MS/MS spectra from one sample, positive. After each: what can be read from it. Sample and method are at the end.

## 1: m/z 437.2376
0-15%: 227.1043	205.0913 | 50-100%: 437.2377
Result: [M+Na]+ of C18H38O10, probably Nonaethylene glycol, OCCOCCOCCOCCOCCOCCOCCOCCOCCO. Class: Organooxygen compounds. This ion alone may not settle the call. It comes off at 3.6 min.

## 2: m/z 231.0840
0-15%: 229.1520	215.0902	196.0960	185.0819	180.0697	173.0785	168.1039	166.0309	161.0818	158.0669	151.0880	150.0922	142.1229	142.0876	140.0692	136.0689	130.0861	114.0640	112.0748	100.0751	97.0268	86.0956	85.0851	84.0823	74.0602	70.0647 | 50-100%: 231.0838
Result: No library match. No confident formula. Fragments with one fitting formula: 74.0602 C3H8NO+, 70.0647 C4H8N+. Often a marker: 70.0647 (proline immonium); isomers are possible. It comes off at 0.6 min.

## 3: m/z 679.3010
0-15%: 407.0899	383.1479	301.0912	297.0938 [C21H13O2+]	279.1478 [C12H23O7+]	221.1016 [C9H17O6+]	204.0966	186.0833	173.0806 [C8H13O4+]	167.0712 [C9H11O3+]	144.0745	129.0550	127.0793	127.0390 [C6H7O3+]	117.0550 [C5H9O3+]	111.0441 [C6H7O2+]	103.0394 [C4H7O3+]	101.0611	98.0304	87.0450	86.0336	85.0284 [C4H5O2+] | 15-50%: 155.0698 [C8H11O3+]	113.0607 [C6H9O2+]	97.0291 [C5H5O2+] | 50-100%: 203.0907 [C9H15O5+]	185.0808 [C9H13O4+]	143.0703 [C7H11O3+]
Result: Likely formula C27H50O19 ([M+H]+, ion C27H51O19+). It comes off at 1.6 min.

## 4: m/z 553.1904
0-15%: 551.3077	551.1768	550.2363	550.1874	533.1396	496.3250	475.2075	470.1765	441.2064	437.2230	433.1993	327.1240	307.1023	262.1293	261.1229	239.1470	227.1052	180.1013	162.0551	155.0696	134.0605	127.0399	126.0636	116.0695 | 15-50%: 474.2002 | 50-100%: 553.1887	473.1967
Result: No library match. Tentative formulas, best first: C21H33N2O15+ (score 0.10, explains 79%). It comes off at 3.4 min.

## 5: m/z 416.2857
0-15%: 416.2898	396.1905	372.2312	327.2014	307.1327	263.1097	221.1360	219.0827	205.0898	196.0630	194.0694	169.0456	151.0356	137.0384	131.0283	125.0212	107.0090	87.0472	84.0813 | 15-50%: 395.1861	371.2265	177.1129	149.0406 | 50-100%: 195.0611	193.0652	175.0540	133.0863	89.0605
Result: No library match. No confident formula. Losses from the precursor: C2H7N to 371.2265. Fragments with one fitting formula: 89.0605 C4H9O2+, 84.0813 C5H10N+. Often a marker: 89.0605 (polyethylene glycol unit); isomers are possible. It comes off at 3.4 min.

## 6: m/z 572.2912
0-15%: 277.1472	259.1364	249.1536	248.1495 [C11H22NO5+]	240.1222	231.1422	212.1284 [C11H18NO3+]	210.1122 [C11H16NO3+]	203.0889	185.0806 [C9H13O4+]	161.0686	155.0698	144.1019 [C7H14NO2+]	143.0698 [C7H11O3+]	132.1026 [C6H14NO2+]	127.0386 [C6H7O3+]	113.0608 [C6H9O2+]	97.0295 [C5H5O2+]	86.0967	85.0284 | 15-50%: 258.1337 [C12H20NO5+]	230.1385 [C11H20NO4+] | 50-100%: 276.1446 [C12H22NO6+]
Result: Ion formula probably C24H46NO14+. It comes off at 3.0 min.

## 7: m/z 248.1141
0-15%: 219.1049	218.1016	216.0880 [C10H10N5O+ (CH4O lost)]	203.0855	200.0728	189.1008	182.0614	161.0798	151.0436	109.0641	105.0715 [C8H9+]	103.0528	96.0673 | 15-50%: 231.1081	217.0961	214.0712	120.0806 [C8H10N+] | 50-100%: 248.1150 [C11H14N5O2+ (precursor)]	230.1039 [C11H12N5O+ (H2O lost)]	215.0800	202.0729 [C9H8N5O+ (C2H6O lost)]
Result: Likely formula C11H13N5O2 ([M+H]+, ion C11H14N5O2+). It comes off at 1.4 min.
Chance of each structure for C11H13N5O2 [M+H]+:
  CC(CO)c1cn2c3nc[nH]c3c(=O)n(C)c2n1 (in silico), p=0.17
  not listed, p=0.83

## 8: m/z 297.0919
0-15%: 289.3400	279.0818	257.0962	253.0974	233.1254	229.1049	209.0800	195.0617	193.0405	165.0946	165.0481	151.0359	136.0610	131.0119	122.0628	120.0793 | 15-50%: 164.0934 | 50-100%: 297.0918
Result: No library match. No confident formula. Losses from the precursor: H2O to 279.0818, C5H8O4 to 165.0481. It comes off at 1.5 min.

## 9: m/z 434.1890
0-15%: 418.1718	417.1732	416.1782 [C17H30N5O3S2+ (H2O lost)]	393.1842	375.1536 [C15H27N4O3S2+ (C2H5NO lost)]	374.1682 [C15H28N5O2S2+ (C2H4O2 lost)]	347.1628	324.1619	306.1300	304.1190 [C12H22N3O2S2+]	289.1671	272.1438	257.1967	240.1693 [C7H22N5O4+]	235.0549 [C11H11N2O2S+]	222.1621 [C12H20N3O+]	183.1122	170.0991	159.0570 [C9H7N2O+]	151.0863	112.0400 [C5H6NO2+]	72.0822 [C4H10N+] | 15-50%: 392.1770 [C15H30N5O3S2+ (C2H2O lost)]	323.1573	201.0690	169.0977 [C8H13N2O2+]	127.0873 [C6H11N2O+] | 50-100%: 434.1889 [C17H32N5O4S2+ (precursor)]
Result: Likely formula C17H31N5O4S2 ([M+H]+, ion C17H32N5O4S2+). Class: Carboxylic acids and derivatives. It comes off at 0.5 min.

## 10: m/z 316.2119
0-15%: 299.1014	261.1304	259.1165	225.1027	206.0840	196.0952	195.0925	184.1685	173.1277	159.1129	128.1069 [C7H14NO+]	115.0397 [C5H7O3+]	103.0969	95.0866	84.0808 [C5H10N+]	81.0708 [C6H9+] | 15-50%: 316.2115 [C16H30NO5+ (precursor)]	123.1176 [C9H15+] | 50-100%: 102.0918 [C5H12NO+]
Result: Likely formula C16H29NO5 ([M+H]+, ion C16H30NO5+). It comes off at 3.0 min.
Chance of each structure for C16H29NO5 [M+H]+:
  COC(=O)CCC(=O)OCCN1C(C)(C)CC(O)CC1(C)C, p=0.11
  CC1(C)CC(OC(=O)CCCC(=O)O)CC(C)(C)N1CCO (in silico), p=0.03
  COC(=O)CCC(=O)OC1CC(C)(C)N(CCO)C(C)(C)C1 (in silico), p=0.03
  not listed, p=0.83

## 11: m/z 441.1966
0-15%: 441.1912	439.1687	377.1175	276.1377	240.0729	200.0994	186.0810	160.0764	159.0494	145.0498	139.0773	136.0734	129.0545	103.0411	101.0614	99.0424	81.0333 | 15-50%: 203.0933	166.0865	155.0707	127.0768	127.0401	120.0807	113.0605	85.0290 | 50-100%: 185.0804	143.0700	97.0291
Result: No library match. No confident formula. It comes off at 0.5 min.

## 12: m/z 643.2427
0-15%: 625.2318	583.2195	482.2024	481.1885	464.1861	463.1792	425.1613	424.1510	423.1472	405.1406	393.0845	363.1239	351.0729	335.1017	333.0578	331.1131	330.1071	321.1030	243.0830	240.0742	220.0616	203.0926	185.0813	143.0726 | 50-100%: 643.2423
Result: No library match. Tentative formulas, best first: C33H39O13+ (score 0.80, explains 100%). If right, neutral C33H38O13, [M+H]+. Under C33H39O13+: fragment formulas: 625.2318 C33H37O12+, 583.2195 C31H35O11+, 481.1885 C27H29O8+, 425.1613 C24H25O7+, 423.1472 C24H23O7+, 405.1406 C17H25O11+, 393.0845 C18H17O10+, 363.1239 C22H19O5+, 351.0729 C16H15O9+, 335.1017 C13H19O10+, 321.1030 C9H21O12+, 243.0830 C18H11O+, 203.0926 C9H15O5+, 185.0813 C9H13O4+, 143.0726 C7H11O3+. Losses from the precursor: C2H4O2 to 583.2195, C6H10O5 to 481.1885, C6H12O6 to 463.1792. It comes off at 0.5 min.

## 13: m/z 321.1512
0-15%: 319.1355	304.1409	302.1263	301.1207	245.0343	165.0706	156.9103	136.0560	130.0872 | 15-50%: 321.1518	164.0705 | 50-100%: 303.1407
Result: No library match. Tentative formulas, best first: C13H25N2O5S+ (score 0.13, explains 74%). Losses from the precursor: H2O to 303.1407. It comes off at 1.9 min.

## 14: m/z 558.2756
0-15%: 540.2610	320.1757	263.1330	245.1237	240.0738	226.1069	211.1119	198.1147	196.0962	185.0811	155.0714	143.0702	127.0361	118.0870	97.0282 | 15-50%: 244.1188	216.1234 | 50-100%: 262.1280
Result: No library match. Tentative formulas, best first: C30H40NO9+ (score 0.56, explains 96%). If right, neutral C30H39NO9, [M+H]+. Under C30H40NO9+: peaks explained: 540.2610 C30H38NO8+, 320.1757 C14H26NO7+, 262.1280 C11H20NO6+, 244.1188 C11H18NO5+, 240.0738 C7H14NO8+, 216.1234 C10H18NO4+, 211.1119 C15H15O+, 198.1147 C10H16NO3+, 185.0811 C9H13O4+, 155.0714 C8H11O3+, 143.0702 C7H11O3+, 118.0870 C5H12NO2+, 97.0282 C5H5O2+. It comes off at 1.7 min.

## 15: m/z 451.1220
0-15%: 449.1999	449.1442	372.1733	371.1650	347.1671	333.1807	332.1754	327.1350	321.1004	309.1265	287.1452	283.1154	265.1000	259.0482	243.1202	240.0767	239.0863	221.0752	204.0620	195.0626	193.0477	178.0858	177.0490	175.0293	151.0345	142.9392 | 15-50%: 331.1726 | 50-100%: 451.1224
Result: Ion formula probably C19H24NaO11+. This ion alone may not settle the call. It comes off at 2.9 min.

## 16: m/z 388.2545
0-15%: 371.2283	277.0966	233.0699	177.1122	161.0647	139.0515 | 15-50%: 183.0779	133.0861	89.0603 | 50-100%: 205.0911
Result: Ion formula C16H38NO9+; adduct and structure open. Some main peaks are unassigned, so the spectrum may be mixed. It comes off at 3.4 min.

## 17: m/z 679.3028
0-15%: 279.1391	261.1343 [C12H21O6+]	243.1230 [C12H19O5+]	221.1011	203.0909 [C9H15O5+]	201.1123	179.0928	173.0808	167.0709 [C9H11O3+]	145.0490	144.0737	139.0741	127.0389 [C6H7O3+]	119.0700 [C5H11O3+]	117.0540	113.0584	111.0448	101.0601 [C5H9O2+]	99.0447	97.0293 [C5H5O2+]	85.0288 [C4H5O2+] | 15-50%: 185.0805 [C9H13O4+]	161.0803 [C7H13O4+] | 50-100%: 143.0705 [C7H11O3+]
Result: Ion formula probably C27H51O19+. It comes off at 3.0 min.

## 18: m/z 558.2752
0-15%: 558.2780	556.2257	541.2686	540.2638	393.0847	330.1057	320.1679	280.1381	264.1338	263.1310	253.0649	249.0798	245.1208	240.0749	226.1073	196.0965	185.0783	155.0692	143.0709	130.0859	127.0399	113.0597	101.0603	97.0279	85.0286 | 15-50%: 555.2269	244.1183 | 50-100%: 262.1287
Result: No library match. Tentative formulas, best first: C30H40NO9+ (score 0.58, explains 82%); C27H44NO9S+ (score 0.27, explains 86%). If right, neutral C30H39NO9, [M+H]+. Under C30H40NO9+: fragments: 540.2638 C30H38NO8+, 320.1679 C21H22NO2+, 280.1381 C11H22NO7+, 262.1287 C11H20NO6+, 244.1183 C11H18NO5+, 226.1073 C11H16NO4+, 196.0965 C10H14NO3+, 143.0709 C7H11O3+. Losses from the precursor: H2O to 540.2638. It comes off at 0.7 min.

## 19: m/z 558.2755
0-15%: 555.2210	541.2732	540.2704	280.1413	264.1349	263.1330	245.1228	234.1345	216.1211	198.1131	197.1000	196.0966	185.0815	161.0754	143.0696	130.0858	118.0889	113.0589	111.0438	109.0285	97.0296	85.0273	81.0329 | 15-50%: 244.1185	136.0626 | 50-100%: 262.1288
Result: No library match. Tentative formulas, best first: C27H44NO9S+ (score 0.19, explains 94%). It comes off at 1.2 min.

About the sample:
Organism: Homo sapiens
Mass spectrometer: maXis
Study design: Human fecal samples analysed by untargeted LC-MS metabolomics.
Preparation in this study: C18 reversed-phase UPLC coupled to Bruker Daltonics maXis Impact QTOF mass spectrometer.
Material: feces
Method: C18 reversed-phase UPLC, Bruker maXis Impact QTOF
Project: ONR - Human- QTOF
Keywords: human, fecal
